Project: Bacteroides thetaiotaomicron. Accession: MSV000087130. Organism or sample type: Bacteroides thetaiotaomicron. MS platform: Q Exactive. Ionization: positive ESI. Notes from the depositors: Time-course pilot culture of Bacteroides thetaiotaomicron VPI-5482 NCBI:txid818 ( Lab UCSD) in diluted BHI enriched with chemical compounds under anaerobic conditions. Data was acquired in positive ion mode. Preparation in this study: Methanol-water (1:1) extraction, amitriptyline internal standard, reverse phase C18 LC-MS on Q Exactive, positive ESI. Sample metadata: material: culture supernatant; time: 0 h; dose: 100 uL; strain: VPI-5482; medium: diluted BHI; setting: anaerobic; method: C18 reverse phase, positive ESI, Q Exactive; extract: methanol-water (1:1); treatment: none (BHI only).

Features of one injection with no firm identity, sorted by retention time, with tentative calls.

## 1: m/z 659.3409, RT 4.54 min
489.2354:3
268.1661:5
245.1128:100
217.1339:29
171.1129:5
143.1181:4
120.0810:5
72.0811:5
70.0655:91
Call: [M+H]+ of C32H46N6O9; probably CC(NC(=O)C(N)C(C)C)C(=O)N1CCCC1C(=O)NC(Cc1ccccc1)C(=O)N1CCCC1C(=O)NC(CCC(=O)O)C(=O)O or a near isomer. Likely class: Carboxylic acids and derivatives. Estimated probability 0.74.
Chance of each structure for C32H46N6O9 [M+H]+: CC(NC(=O)C(N)C(C)C)C(=O)N1CCCC1C(=O)NC(Cc1ccccc1)C(=O)N1CCCC1C(=O)NC(CCC(=O)O)C(=O)O 0.74; other 0.26
Annotated peaks: m/z 268.1661 C13H22N3O3+; m/z 245.1128 C10H17N2O5+; m/z 217.1339 C13H17N2O+; m/z 171.1129 C8H15N2O2+; m/z 120.0810 C8H10N+; m/z 72.0811 C4H10N+; m/z 70.0655 C4H8N+

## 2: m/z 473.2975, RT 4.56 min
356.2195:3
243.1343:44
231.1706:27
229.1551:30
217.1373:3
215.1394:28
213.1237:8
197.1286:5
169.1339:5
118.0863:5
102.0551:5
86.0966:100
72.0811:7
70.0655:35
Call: Ion C22H41N4O7+, likely [M+H]+ of C22H40N4O7; structure open. Estimated probability 0.71.
Annotated peaks: m/z 243.1343 C11H19N2O4+; m/z 231.1706 C11H23N2O3+; m/z 229.1551 C11H21N2O3+; m/z 215.1394 C10H19N2O3+; m/z 213.1237 C10H17N2O3+; m/z 197.1286 C10H17N2O2+; m/z 169.1339 C9H17N2O+; m/z 118.0863 C5H12NO2+; m/z 102.0551 C4H8NO2+; m/z 86.0966 C5H12N+; m/z 72.0811 C4H10N+; m/z 70.0655 C4H8N+

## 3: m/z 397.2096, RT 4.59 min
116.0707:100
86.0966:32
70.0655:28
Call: Ion C18H29N4O6+, likely [M+H]+ of C18H28N4O6; structure open. Estimated probability 0.87.
Chance of each structure for C18H28N4O6 [M+H]+: CC(C)CC(NC(=O)CNC(=O)C1CCC(=O)N1)C(=O)N1CCCC1C(=O)O (in silico) 0.14; CCC(C)C(NC(=O)CNC(=O)C1CCC(=O)N1)C(=O)N1CCCC1C(=O)O (in silico) 0.06; other 0.80
Annotated peaks: m/z 116.0707 C5H10NO2+; m/z 86.0966 C5H12N+; m/z 70.0655 C4H8N+

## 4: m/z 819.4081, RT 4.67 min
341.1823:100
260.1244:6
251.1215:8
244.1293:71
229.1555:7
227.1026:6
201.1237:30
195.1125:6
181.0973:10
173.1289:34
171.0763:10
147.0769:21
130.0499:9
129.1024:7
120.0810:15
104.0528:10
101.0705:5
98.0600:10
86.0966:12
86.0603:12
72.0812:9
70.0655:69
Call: Ion C38H59N8O10S+, likely [M+H]+ of C38H58N8O10S; structure open. Estimated probability 0.74.
Annotated peaks: m/z 244.1293 C10H18N3O4+; m/z 229.1555 C11H21N2O3+; m/z 201.1237 C9H17N2O3+; m/z 195.1125 C10H15N2O2+; m/z 173.1289 C8H17N2O2+; m/z 171.0763 C7H11N2O3+; m/z 147.0769 C5H11N2O3+; m/z 130.0499 C5H8NO3+; m/z 129.1024 C6H13N2O+; m/z 120.0810 C8H10N+; m/z 104.0528 C4H10NS+; m/z 101.0705 C4H9N2O+; m/z 98.0600 C5H8NO+; m/z 86.0966 C5H12N+; m/z 86.0603 C4H8NO+; m/z 72.0812 C4H10N+; m/z 70.0655 C4H8N+

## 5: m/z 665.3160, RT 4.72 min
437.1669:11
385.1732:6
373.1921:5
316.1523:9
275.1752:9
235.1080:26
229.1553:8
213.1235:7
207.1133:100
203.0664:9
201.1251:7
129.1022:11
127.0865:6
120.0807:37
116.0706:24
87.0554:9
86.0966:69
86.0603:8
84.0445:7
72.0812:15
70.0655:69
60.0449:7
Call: Ion C30H45N6O11+, likely [M+H]+ of C30H44N6O11; structure open. Estimated probability 0.77.
Annotated peaks: m/z 437.1669 C19H25N4O8+; m/z 385.1732 C16H25N4O7+; m/z 373.1921 C12H29N4O9+; m/z 275.1752 C16H23N2O2+; m/z 235.1080 C12H15N2O3+; m/z 229.1553 C11H21N2O3+; m/z 213.1235 C10H17N2O3+; m/z 207.1133 C11H15N2O2+; m/z 203.0664 C7H11N2O5+; m/z 129.1022 C6H13N2O+; m/z 127.0865 C6H11N2O+; m/z 120.0807 C8H10N+; m/z 116.0706 C5H10NO2+; m/z 87.0554 C3H7N2O+; m/z 86.0966 C5H12N+; m/z 86.0603 C4H8NO+; m/z 84.0445 C4H6NO+; m/z 72.0812 C4H10N+; m/z 70.0655 C4H8N+; m/z 60.0449 C2H6NO+

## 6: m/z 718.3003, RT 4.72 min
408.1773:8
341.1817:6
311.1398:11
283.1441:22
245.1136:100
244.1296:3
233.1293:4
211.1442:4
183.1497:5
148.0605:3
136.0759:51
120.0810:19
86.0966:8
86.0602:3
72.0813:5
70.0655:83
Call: Low-mass fragments fit 136.0759 C8H10NO+, 120.0810 C8H10N+, 86.0966 C5H12N+, 70.0655 C4H8N+. Commonly read as 136.0759 (tyrosine immonium), 120.0810 (phenylalanine immonium), 70.0655 (proline immonium), though other structures fit.

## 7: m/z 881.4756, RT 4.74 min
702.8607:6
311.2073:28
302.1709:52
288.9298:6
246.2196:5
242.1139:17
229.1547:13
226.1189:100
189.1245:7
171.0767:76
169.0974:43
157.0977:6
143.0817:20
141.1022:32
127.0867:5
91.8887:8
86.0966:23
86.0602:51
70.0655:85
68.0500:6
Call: Low-mass fragments fit 171.0767 C7H11N2O3+, 169.0974 C8H13N2O2+, 143.0817 C6H11N2O2+, 86.0966 C5H12N+, 86.0602 C4H8NO+, 70.0655 C4H8N+, 68.0500 C4H6N+. Commonly read as 86.0966 (leucine or isoleucine immonium), 70.0655 (proline immonium), though other structures fit.

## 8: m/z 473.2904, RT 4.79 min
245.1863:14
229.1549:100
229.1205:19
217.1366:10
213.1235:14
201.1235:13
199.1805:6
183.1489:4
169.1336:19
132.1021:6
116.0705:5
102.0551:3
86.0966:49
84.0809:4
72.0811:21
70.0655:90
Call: Low-mass fragments fit 132.1021 C6H14NO2+, 116.0705 C5H10NO2+, 86.0966 C5H12N+, 72.0811 C4H10N+, 70.0655 C4H8N+. Commonly read as 86.0966 (leucine or isoleucine immonium), 70.0655 (proline immonium), though other structures fit.

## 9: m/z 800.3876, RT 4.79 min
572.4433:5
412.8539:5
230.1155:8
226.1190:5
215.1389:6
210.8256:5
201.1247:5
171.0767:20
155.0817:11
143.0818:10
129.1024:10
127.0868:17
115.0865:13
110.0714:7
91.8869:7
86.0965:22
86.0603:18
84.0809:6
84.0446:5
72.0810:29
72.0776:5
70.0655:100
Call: Low-mass fragments fit 171.0767 C7H11N2O3+, 155.0817 C7H11N2O2+, 143.0818 C6H11N2O2+, 129.1024 C6H13N2O+, 127.0868 C6H11N2O+, 115.0865 C5H11N2O+, 86.0965 C5H12N+, 86.0603 C4H8NO+, 84.0809 C5H10N+, 84.0446 C4H6NO+, 72.0810 C4H10N+, 70.0655 C4H8N+. Commonly read as 86.0965 (leucine or isoleucine immonium), 70.0655 (proline immonium), though other structures fit.

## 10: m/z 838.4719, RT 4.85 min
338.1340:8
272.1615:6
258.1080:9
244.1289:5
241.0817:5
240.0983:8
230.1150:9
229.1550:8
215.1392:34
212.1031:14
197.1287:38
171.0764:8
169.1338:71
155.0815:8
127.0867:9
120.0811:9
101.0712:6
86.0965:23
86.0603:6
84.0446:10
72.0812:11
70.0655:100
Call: [M+H]+ of C38H63N9O12; a weak lead is CC(C)CC(NC(=O)C(NC(=O)C1CCCN1C(=O)C(CCC(=O)O)NC(=O)C(N)CCC(N)=O)C(C)C)C(=O)NCC(=O)N1CCCC1C(=O)NC(C(=O)O)C(C)C or something close to it. This scan alone may not settle the call. Estimated probability 0.50.
Chance of each structure for C38H63N9O12 [M+H]+: CC(C)CC(NC(=O)C(NC(=O)C1CCCN1C(=O)C(CCC(=O)O)NC(=O)C(N)CCC(N)=O)C(C)C)C(=O)NCC(=O)N1CCCC1C(=O)NC(C(=O)O)C(C)C 0.28; other 0.72
Annotated peaks: m/z 258.1080 C10H16N3O5+; m/z 244.1289 C10H18N3O4+; m/z 241.0817 C10H13N2O5+; m/z 229.1550 C11H21N2O3+; m/z 215.1392 C10H19N2O3+; m/z 212.1031 C9H14N3O3+; m/z 197.1287 C10H17N2O2+; m/z 171.0764 C7H11N2O3+; m/z 169.1338 C9H17N2O+; m/z 155.0815 C7H11N2O2+; m/z 127.0867 C6H11N2O+; m/z 120.0811 C8H10N+; m/z 101.0712 C4H9N2O+; m/z 86.0965 C5H12N+; m/z 86.0603 C4H8NO+; m/z 84.0446 C4H6NO+; m/z 72.0812 C4H10N+; m/z 70.0655 C4H8N+

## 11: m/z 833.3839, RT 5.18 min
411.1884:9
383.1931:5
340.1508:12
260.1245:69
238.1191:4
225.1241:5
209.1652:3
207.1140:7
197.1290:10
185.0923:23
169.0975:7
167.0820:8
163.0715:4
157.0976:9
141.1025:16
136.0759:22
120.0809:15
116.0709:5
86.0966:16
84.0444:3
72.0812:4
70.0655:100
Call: Low-mass fragments fit 169.0975 C8H13N2O2+, 141.1025 C7H13N2O+, 136.0759 C8H10NO+, 120.0809 C8H10N+, 116.0709 C5H10NO2+, 86.0966 C5H12N+, 70.0655 C4H8N+. Commonly read as 136.0759 (tyrosine immonium), 86.0966 (leucine or isoleucine immonium), 70.0655 (proline immonium), though other structures fit.

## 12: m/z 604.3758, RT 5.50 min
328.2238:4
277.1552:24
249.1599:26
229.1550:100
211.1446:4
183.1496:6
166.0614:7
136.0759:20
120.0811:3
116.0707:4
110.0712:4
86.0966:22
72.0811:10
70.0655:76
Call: Low-mass fragments fit 136.0759 C8H10NO+, 86.0966 C5H12N+, 72.0811 C4H10N+, 70.0655 C4H8N+. Commonly read as 136.0759 (tyrosine immonium), 86.0966 (leucine or isoleucine immonium), 70.0655 (proline immonium), though other structures fit. Tentative formulas, best first: C36H50N3O5+ (score 0.12, explains 96%).

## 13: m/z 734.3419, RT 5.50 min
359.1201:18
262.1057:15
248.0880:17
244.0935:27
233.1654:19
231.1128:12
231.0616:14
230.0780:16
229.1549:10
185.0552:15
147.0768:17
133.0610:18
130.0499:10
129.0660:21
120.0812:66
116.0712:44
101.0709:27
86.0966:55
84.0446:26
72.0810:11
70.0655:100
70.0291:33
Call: Low-mass fragments fit 147.0768 C5H11N2O3+, 130.0499 C5H8NO3+, 129.0660 C5H9N2O2+, 120.0812 C8H10N+, 116.0712 C5H10NO2+, 101.0709 C4H9N2O+, 86.0966 C5H12N+, 84.0446 C4H6NO+, 72.0810 C4H10N+, 70.0655 C4H8N+, 70.0291 C3H4NO+. Commonly read as 120.0812 (phenylalanine immonium), 86.0966 (leucine or isoleucine immonium), 84.0446 (glutamate or glutamine fragment), though other structures fit.

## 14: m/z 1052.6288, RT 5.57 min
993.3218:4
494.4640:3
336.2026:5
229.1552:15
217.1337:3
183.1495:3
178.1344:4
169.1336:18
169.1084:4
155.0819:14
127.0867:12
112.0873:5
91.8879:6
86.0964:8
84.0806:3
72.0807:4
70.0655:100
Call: Low-mass fragments fit 155.0819 C7H11N2O2+, 127.0867 C6H11N2O+, 86.0964 C5H12N+, 70.0655 C4H8N+. Commonly read as 70.0655 (proline immonium), though other structures fit.

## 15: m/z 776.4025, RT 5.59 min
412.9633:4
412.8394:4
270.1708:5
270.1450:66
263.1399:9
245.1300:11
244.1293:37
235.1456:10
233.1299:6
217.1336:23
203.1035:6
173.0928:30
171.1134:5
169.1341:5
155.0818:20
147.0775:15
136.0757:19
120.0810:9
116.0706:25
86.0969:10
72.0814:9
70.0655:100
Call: Low-mass fragments fit 155.0818 C7H11N2O2+, 120.0810 C8H10N+, 116.0706 C5H10NO2+, 86.0969 C5H12N+, 72.0814 C4H10N+, 70.0655 C4H8N+. Commonly read as 70.0655 (proline immonium), though other structures fit.
